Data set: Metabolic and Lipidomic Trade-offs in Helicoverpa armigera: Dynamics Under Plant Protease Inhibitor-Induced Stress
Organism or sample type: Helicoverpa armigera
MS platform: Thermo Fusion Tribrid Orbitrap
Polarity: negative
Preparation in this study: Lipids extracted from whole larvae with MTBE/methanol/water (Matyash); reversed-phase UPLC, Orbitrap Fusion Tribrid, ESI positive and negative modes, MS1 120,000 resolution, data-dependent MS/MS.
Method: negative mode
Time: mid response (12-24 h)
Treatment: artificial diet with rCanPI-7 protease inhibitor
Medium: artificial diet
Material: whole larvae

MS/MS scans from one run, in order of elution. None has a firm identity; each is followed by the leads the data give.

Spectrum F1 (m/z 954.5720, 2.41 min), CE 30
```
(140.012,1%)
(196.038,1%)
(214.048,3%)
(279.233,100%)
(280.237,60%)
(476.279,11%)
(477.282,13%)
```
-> Ion formula probably C46H87N2O14P2-. What was isolated is the M+1 isotope of that ion. Estimated probability 0.81.

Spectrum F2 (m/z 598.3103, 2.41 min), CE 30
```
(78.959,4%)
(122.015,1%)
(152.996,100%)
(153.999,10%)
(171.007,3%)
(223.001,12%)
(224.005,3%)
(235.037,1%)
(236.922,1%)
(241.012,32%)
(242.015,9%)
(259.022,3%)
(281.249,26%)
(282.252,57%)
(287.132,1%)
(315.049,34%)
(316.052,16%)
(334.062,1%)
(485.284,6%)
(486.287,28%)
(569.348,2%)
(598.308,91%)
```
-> Ion formula C27H50O12P-; adduct and structure open. Class: Glycerophospholipids. What was isolated is the M+1 isotope of that ion. Estimated probability 0.93.

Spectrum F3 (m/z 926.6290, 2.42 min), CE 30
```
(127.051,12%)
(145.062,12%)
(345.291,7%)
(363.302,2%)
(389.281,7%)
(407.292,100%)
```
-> No confident formula. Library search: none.
